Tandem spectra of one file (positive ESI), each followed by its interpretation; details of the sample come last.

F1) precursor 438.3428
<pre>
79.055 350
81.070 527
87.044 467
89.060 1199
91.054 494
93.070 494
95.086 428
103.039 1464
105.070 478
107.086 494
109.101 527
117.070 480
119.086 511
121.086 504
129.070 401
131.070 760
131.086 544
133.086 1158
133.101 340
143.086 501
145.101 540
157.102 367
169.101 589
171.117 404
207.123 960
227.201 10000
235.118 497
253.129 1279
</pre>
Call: Tentatively CCCCCCCCCCCC(=O)OCCOCCOCCOCCOCCO or a related isomer (C22H44O7, [M+NH4]+). (p = 0.51). tR 10.5 min.
Fragment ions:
- 81.070 C6H9+
- 87.044 C4H7O2+
- 89.060 C4H9O2+
- 91.054 C7H7+
- 93.070 C7H9+
- 95.086 C7H11+
- 103.039 C4H7O3+
- 105.070 C8H9+
- 107.086 C8H11+
- 109.101 C8H13+
- 117.070 C9H9+
- 119.086 C9H11+
- 121.086 C5H13O3+
- 129.070 C10H9+
- 131.070 C6H11O3+
- 131.086 C10H11+
- 133.086 C6H13O3+
- 143.086 C11H11+
- 169.101 C13H13+
- 171.117 C13H15+
- 207.123 C9H19O5+
- 227.201 C14H27O2+
- 235.118 C10H19O6+
- 253.129 C10H21O7+
Ranked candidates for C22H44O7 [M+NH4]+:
- 0.16 CCCCCCCCCCCC(=O)OCCOCCOCCOCCOCCO
- 0.84 not listed

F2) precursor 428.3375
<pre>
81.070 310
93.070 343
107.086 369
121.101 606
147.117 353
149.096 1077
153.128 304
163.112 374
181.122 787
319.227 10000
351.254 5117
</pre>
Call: Ion formula probably C24H46NO5+. This spectrum alone may not be enough to confirm it. Much of the strong signal is not assigned to this ion. tR 10.5 min.

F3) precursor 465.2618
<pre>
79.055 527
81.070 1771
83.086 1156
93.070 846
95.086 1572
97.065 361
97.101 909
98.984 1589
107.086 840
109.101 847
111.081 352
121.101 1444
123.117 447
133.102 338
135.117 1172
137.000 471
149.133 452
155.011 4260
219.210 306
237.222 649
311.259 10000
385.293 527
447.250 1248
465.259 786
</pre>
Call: Ion formula probably C22H42O8P+. (p = 0.81). tR 10.5 min.
Fragment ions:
- 79.055 C6H7+
- 81.070 C6H9+
- 83.086 C6H11+
- 93.070 C7H9+
- 95.086 C7H11+
- 97.101 C7H13+
- 98.984 H4O4P+
- 107.086 C8H11+
- 109.101 C8H13+
- 121.101 C9H13+
- 123.117 C9H15+
- 135.117 C10H15+
- 137.000 C3H6O4P+
- 149.133 C11H17+
- 155.011 C3H8O5P+
- 237.222 C16H29O+
- 311.259 C19H35O3+
- 447.250 C22H40O7P+ loss of H2O
- 465.259 C22H42O8P+ (precursor)

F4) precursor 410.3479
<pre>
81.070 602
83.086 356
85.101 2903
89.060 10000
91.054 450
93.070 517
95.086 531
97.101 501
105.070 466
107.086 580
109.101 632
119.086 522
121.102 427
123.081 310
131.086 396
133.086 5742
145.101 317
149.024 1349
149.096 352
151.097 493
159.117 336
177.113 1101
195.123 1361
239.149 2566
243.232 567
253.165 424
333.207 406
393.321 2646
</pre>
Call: Tentatively 2-[2-[2-[2-(2-undecoxyethoxy)ethoxy]ethoxy]ethoxy]ethanol, CCCCCCCCCCCOCCOCCOCCOCCOCCO or a related isomer (C21H44O6, [M+NH4]+). (p = 0.51). tR 10.5 min.
Fragment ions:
- 81.070 C6H9+
- 85.101 C6H13+
- 91.054 C7H7+
- 93.070 C7H9+
- 95.086 C7H11+
- 97.101 C7H13+
- 105.070 C8H9+
- 107.086 C8H11+
- 109.101 C8H13+
- 119.086 C9H11+
- 121.102 C9H13+
- 151.097 C6H15O4+
- 195.123 C8H19O5+
- 239.149 C10H23O6+
- 253.165 C11H25O6+
- 393.321 C21H45O6+ loss of NH3
Ranked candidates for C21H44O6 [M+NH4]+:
- 0.41 2-[2-[2-[2-(2-undecoxyethoxy)ethoxy]ethoxy]ethoxy]ethanol, CCCCCCCCCCCOCCOCCOCCOCCOCCO
- 0.59 not listed

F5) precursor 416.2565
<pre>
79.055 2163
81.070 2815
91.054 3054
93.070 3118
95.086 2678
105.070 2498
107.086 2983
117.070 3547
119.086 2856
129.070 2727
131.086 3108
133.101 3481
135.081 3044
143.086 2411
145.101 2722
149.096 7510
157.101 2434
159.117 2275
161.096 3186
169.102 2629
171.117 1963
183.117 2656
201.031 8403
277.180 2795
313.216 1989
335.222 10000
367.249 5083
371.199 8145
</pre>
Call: Mass differences fit C2H7N to 371.199. By mass alone: 171.117 C13H15+, 169.102 C13H13+, 159.117 C12H15+, 157.101 C12H13+, 149.096 C10H13O+, 143.086 C11H11+, 135.081 C9H11O+, 133.101 C10H13+, 131.086 C10H11+, 129.070 C10H9+, 119.086 C9H11+, 117.070 C9H9+, 107.086 C8H11+, 105.070 C8H9+, 95.086 C7H11+, 93.070 C7H9+, 91.054 C7H7+, 81.070 C6H9+, 79.055 C6H7+. Often a marker: 91.054 (benzyl or tropylium); isomers are possible. Formula candidates: C21H39NO5P+ 0.27. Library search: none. tR 10.5 min.

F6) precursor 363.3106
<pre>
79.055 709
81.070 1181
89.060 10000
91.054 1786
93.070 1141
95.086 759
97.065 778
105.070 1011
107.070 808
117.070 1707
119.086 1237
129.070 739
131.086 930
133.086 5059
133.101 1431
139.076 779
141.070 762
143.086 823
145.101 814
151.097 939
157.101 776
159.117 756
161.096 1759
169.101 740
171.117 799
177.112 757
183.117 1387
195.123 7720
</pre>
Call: Likely 3,6,9,12-Tetraoxatetracosan-1-ol, CCCCCCCCCCCCOCCOCCOCCOCCO or a close isomer (C20H42O5, [M+H]+). (p = 0.76). tR 10.6 min.
Fragment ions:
- 79.055 C6H7+
- 81.070 C6H9+
- 91.054 C7H7+
- 93.070 C7H9+
- 95.086 C7H11+
- 97.065 C6H9O+
- 105.070 C8H9+
- 107.070 C4H11O3+
- 117.070 C9H9+
- 119.086 C9H11+
- 131.086 C10H11+
- 133.101 C10H13+
- 139.076 C8H11O2+
- 151.097 C6H15O4+
- 159.117 C12H15+
- 195.123 C8H19O5+
Ranked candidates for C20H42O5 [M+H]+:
- 0.22 3,6,9,12-Tetraoxatetracosan-1-ol, CCCCCCCCCCCCOCCOCCOCCOCCO
- 0.78 not listed

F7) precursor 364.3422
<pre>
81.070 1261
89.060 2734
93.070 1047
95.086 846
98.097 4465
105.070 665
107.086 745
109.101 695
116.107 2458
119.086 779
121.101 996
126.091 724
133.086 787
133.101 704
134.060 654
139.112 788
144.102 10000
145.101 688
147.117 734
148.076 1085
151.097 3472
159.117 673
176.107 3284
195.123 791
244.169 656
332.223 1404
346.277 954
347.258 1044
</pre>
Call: Ion formula probably C20H46NO4+. This scan alone may not settle the call. (p = 0.72). tR 10.6 min.
Fragment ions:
- 81.070 C6H9+
- 93.070 C7H9+
- 95.086 C7H11+
- 105.070 C8H9+
- 107.086 C8H11+
- 109.101 C8H13+
- 119.086 C9H11+
- 121.101 C9H13+
- 133.101 C10H13+
- 139.112 C9H15O+
- 147.117 C11H15+
- 151.097 C6H15O4+

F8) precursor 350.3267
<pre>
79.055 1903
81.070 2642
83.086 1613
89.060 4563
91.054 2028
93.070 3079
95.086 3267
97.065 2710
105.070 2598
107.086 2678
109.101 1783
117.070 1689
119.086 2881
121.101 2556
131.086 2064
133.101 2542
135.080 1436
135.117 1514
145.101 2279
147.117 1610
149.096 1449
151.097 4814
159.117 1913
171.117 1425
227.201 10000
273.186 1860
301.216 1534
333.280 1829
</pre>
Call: Likely formula C19H40O4 ([M+NH4]+, ion C19H44NO4+). (p = 0.78). tR 10.6 min.
Fragment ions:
- 79.055 C6H7+
- 81.070 C6H9+
- 83.086 C6H11+
- 91.054 C7H7+
- 93.070 C7H9+
- 95.086 C7H11+
- 97.065 C6H9O+
- 105.070 C8H9+
- 107.086 C8H11+
- 109.101 C8H13+
- 119.086 C9H11+
- 121.101 C9H13+
- 133.101 C10H13+
- 135.117 C10H15+
- 147.117 C11H15+
- 151.097 C6H15O4+

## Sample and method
Source given for the study: Ocean Environmental Samples
Mass spectrometer: Q Exactive
Run details: method: Q Exactive
Study: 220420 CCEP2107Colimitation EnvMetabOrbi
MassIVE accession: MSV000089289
